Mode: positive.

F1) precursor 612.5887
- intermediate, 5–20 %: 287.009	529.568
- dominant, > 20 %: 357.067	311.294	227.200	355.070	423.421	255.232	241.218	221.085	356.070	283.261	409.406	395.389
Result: Best ion formula, uncertain: C38H78NO4+. This scan alone may not settle the call. Observed at 4075 s.

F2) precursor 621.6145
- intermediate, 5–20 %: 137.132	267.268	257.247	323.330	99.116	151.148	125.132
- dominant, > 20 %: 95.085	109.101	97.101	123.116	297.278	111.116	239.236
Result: Tentative formulas, best first: C41H81O3+, score 0.84. Top candidate: [M+H]+ of C41H80O3. If C41H81O3+: assigned ions: 323.330 C22H43O+, 297.278 C19H37O2+, 267.268 C18H35O+, 257.247 C16H33O2+, 239.236 C16H31O+, 151.148 C11H19+, 137.132 C10H17+, 125.132 C9H17+, 123.116 C9H15+, 111.116 C8H15+, 109.101 C8H13+, 99.116 C7H15+, 97.101 C7H13+, 95.085 C7H11+. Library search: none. Observed at 4090 s.

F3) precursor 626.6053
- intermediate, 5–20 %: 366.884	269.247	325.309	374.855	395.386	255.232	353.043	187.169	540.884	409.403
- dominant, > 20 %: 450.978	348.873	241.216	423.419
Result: Ion formula C39H80NO4+; adduct and structure open. This scan alone may not settle the call. Much of the strong signal is not assigned to this ion. Observed at 4111 s.

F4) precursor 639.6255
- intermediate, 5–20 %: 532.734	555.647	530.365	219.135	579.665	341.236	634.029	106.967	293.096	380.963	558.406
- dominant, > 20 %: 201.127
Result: Tentative formulas, best first: C41H83O4+, score 0.10. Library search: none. Observed at 4095 s.

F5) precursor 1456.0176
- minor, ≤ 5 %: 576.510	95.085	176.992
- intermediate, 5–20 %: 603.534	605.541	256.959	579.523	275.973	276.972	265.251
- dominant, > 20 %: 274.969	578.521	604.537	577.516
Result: Best ion formula, uncertain: C81H149O17P2+. This ion alone may not settle the call. Observed at 4058 s.

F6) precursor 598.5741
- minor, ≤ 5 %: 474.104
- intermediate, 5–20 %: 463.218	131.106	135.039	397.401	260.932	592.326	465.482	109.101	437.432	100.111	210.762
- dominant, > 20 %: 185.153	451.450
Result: Best ion formula, uncertain: C37H76NO4+. Observed at 4056 s.
Peak assignments: 451.450: C30H59O2+ loss of C7H17NO2; 185.153: C11H21O2+; 131.106: C7H15O2+; 109.101: C8H13+

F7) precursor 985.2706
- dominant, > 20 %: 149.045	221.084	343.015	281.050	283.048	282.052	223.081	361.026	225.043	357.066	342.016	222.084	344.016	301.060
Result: By mass alone: 149.045 C5H9O5+. No formula scored well. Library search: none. Observed at 4050 s.

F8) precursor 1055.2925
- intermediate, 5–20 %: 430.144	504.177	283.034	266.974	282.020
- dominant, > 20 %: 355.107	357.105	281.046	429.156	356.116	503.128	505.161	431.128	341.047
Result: Likely siloxane background ion. This scan alone may not settle the call. Observed at 4093 s.

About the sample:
Organism: Homo sapiens
Mass spectrometer: LTQ Orbitrap Velos
Preparation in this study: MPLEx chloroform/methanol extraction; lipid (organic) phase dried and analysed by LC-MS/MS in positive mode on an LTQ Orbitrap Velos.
This injection: method: lipidomics, positive mode; time: 3 hours; treatment: MERS-CoV delta35 mutant infection; material: Calu-3 2B4 cells
Dataset: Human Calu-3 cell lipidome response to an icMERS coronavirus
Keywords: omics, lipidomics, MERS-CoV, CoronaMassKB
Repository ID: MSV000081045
